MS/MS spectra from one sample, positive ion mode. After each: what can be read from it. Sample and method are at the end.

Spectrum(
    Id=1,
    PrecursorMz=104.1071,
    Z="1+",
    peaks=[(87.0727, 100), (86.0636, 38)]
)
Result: Ion formula probably C5H14NO+. A better scan would help confirm this. Some main peaks are unassigned, so the spectrum may be mixed. tR 366 s. Energy setting: 35.

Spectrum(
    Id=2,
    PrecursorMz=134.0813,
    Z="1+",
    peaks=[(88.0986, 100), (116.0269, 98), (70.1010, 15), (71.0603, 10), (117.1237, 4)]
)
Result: Ion formula probably C5H12NO3+. A better scan would help confirm this. Some main peaks are unassigned, so the spectrum may be mixed. tR 367 s. Energy setting: 35.

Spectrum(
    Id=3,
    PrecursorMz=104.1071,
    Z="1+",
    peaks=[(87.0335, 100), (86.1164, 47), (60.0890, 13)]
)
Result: Ion formula probably C5H14NO+. A better scan would help confirm this. Some main peaks are unassigned, so the spectrum may be mixed. tR 370 s. Energy setting: 35.

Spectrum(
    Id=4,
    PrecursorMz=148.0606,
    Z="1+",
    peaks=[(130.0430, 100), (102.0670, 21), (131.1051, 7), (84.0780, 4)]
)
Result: Composition C5H10NO4+; not identified further. A better scan would help confirm this. Some main peaks are unassigned, so the spectrum may be mixed. tR 371 s. Energy setting: 35.

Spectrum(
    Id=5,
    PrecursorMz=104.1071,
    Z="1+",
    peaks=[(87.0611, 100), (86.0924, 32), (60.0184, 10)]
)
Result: Ion formula probably C5H14NO+. A better scan would help confirm this. Some main peaks are unassigned, so the spectrum may be mixed. tR 372 s. Energy setting: 35.

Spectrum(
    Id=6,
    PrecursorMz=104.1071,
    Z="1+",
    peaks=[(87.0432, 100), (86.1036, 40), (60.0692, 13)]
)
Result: Composition C5H14NO+; not identified further. A better scan would help confirm this. Some main peaks are unassigned, so the spectrum may be mixed. tR 374 s. Energy setting: 35.

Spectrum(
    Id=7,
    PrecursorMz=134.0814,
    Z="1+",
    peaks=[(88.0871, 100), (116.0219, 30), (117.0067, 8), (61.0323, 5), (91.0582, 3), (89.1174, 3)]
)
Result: Ion formula probably C5H12NO3+. tR 375 s. Energy setting: 35.

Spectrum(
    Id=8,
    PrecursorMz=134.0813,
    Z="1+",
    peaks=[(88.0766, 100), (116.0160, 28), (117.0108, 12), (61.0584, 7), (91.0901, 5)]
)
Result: Ion formula probably C5H12NO3+. tR 377 s. Energy setting: 35.
Structure candidates for C5H11NO3 [M+H]+, most likely first: O-methyl-threonine, COC(C)C(N)C(=O)O (8%); 2-(2-hydroxyethylamino)ethyl formate, O=COCCNCCO (4%); other (88%)
Peaks: 88.0766 C4H10NO+ (loss of CH2O2)

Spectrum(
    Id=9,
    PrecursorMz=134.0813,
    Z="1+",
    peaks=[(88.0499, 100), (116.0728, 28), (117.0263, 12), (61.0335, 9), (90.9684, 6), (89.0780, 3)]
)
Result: Ion formula probably C5H12NO3+. Some main peaks are unassigned, so the spectrum may be mixed. tR 378 s. Energy setting: 35.

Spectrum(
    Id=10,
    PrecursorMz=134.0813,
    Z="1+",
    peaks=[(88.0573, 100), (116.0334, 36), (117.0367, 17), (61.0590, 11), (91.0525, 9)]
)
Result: Ion formula probably C5H12NO3+. Some main peaks are unassigned, so the spectrum may be mixed. tR 380 s. Energy setting: 35.

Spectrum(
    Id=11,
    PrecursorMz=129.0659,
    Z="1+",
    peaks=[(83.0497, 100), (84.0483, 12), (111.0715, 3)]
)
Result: Composition C5H9N2O2+; not identified further. tR 381 s. Energy setting: 35.

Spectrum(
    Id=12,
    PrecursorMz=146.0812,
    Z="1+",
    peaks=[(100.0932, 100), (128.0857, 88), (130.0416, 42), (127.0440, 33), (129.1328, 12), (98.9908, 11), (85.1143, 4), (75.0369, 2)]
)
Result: Ion formula probably C6H12NO3+. A better scan would help confirm this. Some main peaks are unassigned, so the spectrum may be mixed. tR 382 s. Energy setting: 35.

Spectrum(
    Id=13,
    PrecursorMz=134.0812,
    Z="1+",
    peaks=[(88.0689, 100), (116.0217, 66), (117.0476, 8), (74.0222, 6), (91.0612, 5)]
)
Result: Ion formula probably C5H12NO3+. Some main peaks are unassigned, so the spectrum may be mixed. tR 382 s. Energy setting: 35.

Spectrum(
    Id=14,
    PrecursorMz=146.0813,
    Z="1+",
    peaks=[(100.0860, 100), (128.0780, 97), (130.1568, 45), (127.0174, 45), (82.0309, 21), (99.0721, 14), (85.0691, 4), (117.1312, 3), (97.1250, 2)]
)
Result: Ion formula probably C6H12NO3+. A better scan would help confirm this. Some main peaks are unassigned, so the spectrum may be mixed. tR 383 s. Energy setting: 35.

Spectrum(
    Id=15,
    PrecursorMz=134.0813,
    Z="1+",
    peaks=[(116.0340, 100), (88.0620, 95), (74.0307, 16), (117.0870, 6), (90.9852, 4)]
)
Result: Ion formula probably C5H12NO3+. A better scan would help confirm this. Some main peaks are unassigned, so the spectrum may be mixed. tR 383 s. Energy setting: 35.

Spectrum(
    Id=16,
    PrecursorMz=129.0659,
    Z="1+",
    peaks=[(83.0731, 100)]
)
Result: Composition C5H9N2O2+; not identified further. tR 384 s. Energy setting: 35.

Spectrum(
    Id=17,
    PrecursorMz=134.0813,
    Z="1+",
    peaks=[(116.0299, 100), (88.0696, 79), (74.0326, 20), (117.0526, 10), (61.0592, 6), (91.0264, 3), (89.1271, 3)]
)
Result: Ion formula probably C5H12NO3+. Some main peaks are unassigned, so the spectrum may be mixed. tR 385 s. Energy setting: 35.

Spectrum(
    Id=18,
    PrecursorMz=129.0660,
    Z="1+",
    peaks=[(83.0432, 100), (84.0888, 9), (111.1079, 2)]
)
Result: Ion formula probably C5H9N2O2+. A better scan would help confirm this. Some main peaks are unassigned, so the spectrum may be mixed. tR 386 s. Energy setting: 35.

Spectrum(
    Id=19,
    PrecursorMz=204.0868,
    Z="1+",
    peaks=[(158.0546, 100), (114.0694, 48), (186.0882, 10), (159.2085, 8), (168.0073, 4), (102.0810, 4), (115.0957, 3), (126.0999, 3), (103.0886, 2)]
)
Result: Ion formula probably C8H14NO5+. Another ion of the same compound would help confirm this. Some main peaks are unassigned, so the spectrum may be mixed. tR 386 s. Energy setting: 35.

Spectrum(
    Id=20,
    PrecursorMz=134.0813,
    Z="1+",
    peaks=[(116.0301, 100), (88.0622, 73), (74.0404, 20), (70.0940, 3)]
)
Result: Ion formula probably C5H12NO3+. A better scan would help confirm this. Some main peaks are unassigned, so the spectrum may be mixed. tR 387 s. Energy setting: 35.

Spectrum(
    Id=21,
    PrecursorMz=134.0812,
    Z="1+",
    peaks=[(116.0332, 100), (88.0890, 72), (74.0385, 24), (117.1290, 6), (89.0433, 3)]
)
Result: Ion formula probably C5H12NO3+. Some main peaks are unassigned, so the spectrum may be mixed. tR 388 s. Energy setting: 35.

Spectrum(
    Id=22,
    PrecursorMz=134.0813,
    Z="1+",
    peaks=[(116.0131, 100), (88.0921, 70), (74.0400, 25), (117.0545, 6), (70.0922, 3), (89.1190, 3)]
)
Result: Ion formula probably C5H12NO3+. A better scan would help confirm this. Some main peaks are unassigned, so the spectrum may be mixed. tR 390 s. Energy setting: 35.

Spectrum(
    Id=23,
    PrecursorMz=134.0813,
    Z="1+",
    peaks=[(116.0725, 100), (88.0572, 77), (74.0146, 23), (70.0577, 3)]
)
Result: Ion formula probably C5H12NO3+. tR 392 s. Energy setting: 35.

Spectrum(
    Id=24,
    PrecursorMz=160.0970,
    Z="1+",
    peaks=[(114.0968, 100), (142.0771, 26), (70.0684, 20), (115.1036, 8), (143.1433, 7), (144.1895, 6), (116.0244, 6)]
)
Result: Ion formula probably C7H14NO3+. Some main peaks are unassigned, so the spectrum may be mixed. tR 394 s. Energy setting: 35.

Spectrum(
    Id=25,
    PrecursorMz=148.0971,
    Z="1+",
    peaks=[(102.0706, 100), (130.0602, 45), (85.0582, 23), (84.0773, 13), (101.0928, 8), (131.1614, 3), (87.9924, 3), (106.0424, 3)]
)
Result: Ion formula probably C6H14NO3+. Some main peaks are unassigned, so the spectrum may be mixed. tR 396 s. Energy setting: 35.

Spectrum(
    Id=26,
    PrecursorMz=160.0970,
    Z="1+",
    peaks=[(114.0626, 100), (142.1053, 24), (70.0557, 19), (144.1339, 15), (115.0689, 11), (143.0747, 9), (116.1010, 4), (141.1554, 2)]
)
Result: Ion formula probably C7H14NO3+. A better scan would help confirm this. Some main peaks are unassigned, so the spectrum may be mixed. tR 398 s. Energy setting: 35.

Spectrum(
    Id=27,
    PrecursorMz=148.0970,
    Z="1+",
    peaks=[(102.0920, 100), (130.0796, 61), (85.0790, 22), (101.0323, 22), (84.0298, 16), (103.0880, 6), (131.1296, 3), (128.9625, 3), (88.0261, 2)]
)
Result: Composition C6H14NO3+; not identified further. Some main peaks are unassigned, so the spectrum may be mixed. tR 398 s. Energy setting: 35.

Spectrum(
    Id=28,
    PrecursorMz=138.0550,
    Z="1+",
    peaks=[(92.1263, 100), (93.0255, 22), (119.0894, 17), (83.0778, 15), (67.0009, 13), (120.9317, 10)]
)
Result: Ion formula probably C7H8NO2+. Some main peaks are unassigned, so the spectrum may be mixed. tR 412 s. Energy setting: 35.

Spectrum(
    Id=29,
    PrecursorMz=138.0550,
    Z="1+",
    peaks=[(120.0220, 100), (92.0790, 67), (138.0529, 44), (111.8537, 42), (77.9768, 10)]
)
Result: Ion formula probably C7H8NO2+. A better scan would help confirm this. tR 413 s. Energy setting: 35.

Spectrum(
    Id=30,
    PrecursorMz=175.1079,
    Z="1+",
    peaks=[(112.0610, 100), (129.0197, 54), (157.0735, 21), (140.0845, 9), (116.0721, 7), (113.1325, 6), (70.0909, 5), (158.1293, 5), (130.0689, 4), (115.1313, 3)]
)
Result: Ion formula probably C7H15N2O3+. A better scan would help confirm this. Some main peaks are unassigned, so the spectrum may be mixed. tR 413 s. Energy setting: 35.

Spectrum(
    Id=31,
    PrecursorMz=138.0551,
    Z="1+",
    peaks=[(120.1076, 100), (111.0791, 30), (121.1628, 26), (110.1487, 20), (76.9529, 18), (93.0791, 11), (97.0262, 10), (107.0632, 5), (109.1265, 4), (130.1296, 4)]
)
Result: Ion formula probably C7H8NO2+. A better scan would help confirm this. Some main peaks are unassigned, so the spectrum may be mixed. tR 414 s. Energy setting: 35.

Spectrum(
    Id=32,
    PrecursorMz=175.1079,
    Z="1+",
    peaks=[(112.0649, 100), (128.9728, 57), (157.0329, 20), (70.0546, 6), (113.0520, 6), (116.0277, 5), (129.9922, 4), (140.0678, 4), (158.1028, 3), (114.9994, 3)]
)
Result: Ion formula probably C7H15N2O3+. A better scan would help confirm this. Some main peaks are unassigned, so the spectrum may be mixed. tR 414 s. Energy setting: 35.

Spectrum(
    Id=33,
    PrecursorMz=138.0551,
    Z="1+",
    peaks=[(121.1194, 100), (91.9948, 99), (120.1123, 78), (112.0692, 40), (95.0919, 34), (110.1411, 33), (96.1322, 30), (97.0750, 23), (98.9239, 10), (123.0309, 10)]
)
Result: Ion formula probably C7H8NO2+. A better scan would help confirm this. Some main peaks are unassigned, so the spectrum may be mixed. tR 414 s. Energy setting: 35.

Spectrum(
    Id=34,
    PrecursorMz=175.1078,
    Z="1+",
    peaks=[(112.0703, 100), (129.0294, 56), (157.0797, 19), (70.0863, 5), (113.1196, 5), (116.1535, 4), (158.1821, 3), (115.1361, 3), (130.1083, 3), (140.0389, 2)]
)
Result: Ion formula probably C7H15N2O3+. A better scan would help confirm this. Some main peaks are unassigned, so the spectrum may be mixed. tR 415 s. Energy setting: 35.

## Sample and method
Listed for the study as a whole: Jatropha curcas, blank sample
MS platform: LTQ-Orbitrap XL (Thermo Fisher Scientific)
Sample metadata: dev stage: stage 1 (female flower-buds); tissue: fruit; organism: Jatropha curcas
Title: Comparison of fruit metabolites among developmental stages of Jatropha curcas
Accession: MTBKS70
